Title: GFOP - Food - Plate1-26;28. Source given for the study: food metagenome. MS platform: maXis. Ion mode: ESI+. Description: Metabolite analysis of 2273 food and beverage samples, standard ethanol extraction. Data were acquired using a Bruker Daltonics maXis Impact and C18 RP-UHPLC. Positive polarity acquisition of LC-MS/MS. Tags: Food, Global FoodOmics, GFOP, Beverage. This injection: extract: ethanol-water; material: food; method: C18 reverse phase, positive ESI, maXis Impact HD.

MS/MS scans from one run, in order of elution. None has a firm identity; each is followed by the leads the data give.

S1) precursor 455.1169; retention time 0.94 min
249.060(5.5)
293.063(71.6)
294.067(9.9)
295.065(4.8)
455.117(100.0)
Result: Ion formula probably C18H24NaO12+. A better scan would help confirm this.

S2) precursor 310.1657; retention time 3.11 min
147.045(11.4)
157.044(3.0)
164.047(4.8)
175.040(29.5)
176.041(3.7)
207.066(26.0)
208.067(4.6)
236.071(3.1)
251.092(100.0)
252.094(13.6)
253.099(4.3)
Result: Composition C16H24NO5+; not identified further. Likely class: Cinnamic acids and derivatives. A better scan would help confirm this.
Assigned peaks: 147.045 C9H7O2+; 207.066 C11H11O4+; 251.092 C13H15O5+ (loss of C3H9N)

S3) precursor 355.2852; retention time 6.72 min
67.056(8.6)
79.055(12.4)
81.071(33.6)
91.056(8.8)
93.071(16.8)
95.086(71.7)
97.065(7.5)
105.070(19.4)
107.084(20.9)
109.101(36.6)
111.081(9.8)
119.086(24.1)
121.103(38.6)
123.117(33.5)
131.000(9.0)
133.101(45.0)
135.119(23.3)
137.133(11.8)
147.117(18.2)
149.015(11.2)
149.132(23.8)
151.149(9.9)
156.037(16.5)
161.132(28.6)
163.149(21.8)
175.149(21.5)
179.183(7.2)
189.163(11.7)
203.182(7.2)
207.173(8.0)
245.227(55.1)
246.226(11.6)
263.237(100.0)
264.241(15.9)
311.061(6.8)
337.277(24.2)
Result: Likely formula C21H38O4 ([M+H]+, ion C21H39O4+).
Assigned peaks: 79.055 C6H7+; 81.071 C6H9+; 93.071 C7H9+; 95.086 C7H11+; 97.065 C6H9O+; 105.070 C8H9+; 109.101 C8H13+; 111.081 C7H11O+; 119.086 C9H11+; 123.117 C9H15+; 133.101 C10H13+; 137.133 C10H17+; 147.117 C11H15+; 149.132 C11H17+; 151.149 C11H19+; 161.132 C12H17+; 163.149 C12H19+; 175.149 C13H19+; 245.227 C18H29+; 263.237 C18H31O+ (loss of C3H8O3)

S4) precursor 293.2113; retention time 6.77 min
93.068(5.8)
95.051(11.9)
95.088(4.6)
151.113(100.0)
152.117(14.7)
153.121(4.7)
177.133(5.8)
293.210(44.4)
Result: Composition C18H29O3+; not identified further. A better scan would help confirm this.
Ranked candidates for C18H28O3 [M+H]+: FA 18:4+1O, CCC=CCC1C(=O)C=CC1CCCCCCCC(=O)O, p=0.12; none of these, p=0.88
Assigned peaks: 151.113 C10H15O+; 293.210 C18H29O3+ precursor

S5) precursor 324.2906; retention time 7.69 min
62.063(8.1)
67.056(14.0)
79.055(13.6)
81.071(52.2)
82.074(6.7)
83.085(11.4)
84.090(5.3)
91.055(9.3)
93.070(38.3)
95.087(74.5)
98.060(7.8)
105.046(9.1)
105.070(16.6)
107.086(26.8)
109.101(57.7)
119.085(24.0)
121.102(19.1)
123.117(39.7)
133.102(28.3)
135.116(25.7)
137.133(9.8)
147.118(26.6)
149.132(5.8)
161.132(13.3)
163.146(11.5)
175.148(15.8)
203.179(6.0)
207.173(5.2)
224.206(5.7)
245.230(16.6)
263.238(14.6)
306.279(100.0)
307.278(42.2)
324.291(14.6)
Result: Likely formula C20H37NO2 ([M+H]+, ion C20H38NO2+).
Assigned peaks: 79.055 C6H7+; 81.071 C6H9+; 83.085 C6H11+; 91.055 C7H7+; 93.070 C7H9+; 95.087 C7H11+; 98.060 C5H8NO+; 105.070 C8H9+; 107.086 C8H11+; 109.101 C8H13+; 119.085 C9H11+; 121.102 C9H13+; 123.117 C9H15+; 133.102 C10H13+; 135.116 C10H15+; 137.133 C10H17+; 147.118 C11H15+; 149.132 C11H17+; 161.132 C12H17+; 175.148 C13H19+; 263.238 C18H31O+ (loss of C2H7NO); 306.279 C20H36NO+ (loss of H2O); 324.291 C20H38NO2+ precursor

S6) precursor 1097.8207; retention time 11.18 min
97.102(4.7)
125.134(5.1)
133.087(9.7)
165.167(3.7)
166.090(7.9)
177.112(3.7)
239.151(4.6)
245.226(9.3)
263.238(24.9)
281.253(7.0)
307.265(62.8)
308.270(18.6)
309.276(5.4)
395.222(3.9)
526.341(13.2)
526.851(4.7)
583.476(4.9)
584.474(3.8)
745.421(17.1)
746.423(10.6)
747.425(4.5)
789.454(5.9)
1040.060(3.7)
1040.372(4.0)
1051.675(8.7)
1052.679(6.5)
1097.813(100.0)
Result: Fragments with one fitting formula: 133.087 C6H13O3+, 97.102 C7H13+. Commonly read as 133.087 (polyethylene glycol unit), though other structures fit.

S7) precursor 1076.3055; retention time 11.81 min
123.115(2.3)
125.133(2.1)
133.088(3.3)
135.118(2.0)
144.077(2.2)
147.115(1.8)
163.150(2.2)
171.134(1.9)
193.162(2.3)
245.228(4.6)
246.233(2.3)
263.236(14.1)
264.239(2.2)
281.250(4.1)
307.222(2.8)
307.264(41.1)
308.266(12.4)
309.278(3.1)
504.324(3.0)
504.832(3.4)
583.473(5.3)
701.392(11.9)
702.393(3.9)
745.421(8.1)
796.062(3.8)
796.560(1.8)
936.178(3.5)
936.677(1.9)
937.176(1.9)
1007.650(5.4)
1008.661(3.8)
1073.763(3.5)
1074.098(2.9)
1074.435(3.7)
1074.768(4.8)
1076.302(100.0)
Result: Fragments with one fitting formula: 144.077 C5H10N3O2+, 125.133 C9H17+.

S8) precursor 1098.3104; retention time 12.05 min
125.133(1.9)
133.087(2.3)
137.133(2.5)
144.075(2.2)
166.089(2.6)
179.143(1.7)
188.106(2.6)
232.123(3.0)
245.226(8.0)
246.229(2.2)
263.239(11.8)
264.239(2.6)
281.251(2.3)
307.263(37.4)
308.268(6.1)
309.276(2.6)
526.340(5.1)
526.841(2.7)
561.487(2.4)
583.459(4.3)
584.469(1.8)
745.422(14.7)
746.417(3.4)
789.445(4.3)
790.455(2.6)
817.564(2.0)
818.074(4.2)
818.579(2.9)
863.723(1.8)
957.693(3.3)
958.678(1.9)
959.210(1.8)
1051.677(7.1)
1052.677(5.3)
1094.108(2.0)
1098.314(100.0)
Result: Fragments with one fitting formula: 137.133 C10H17+, 133.087 C6H13O3+, 125.133 C9H17+.
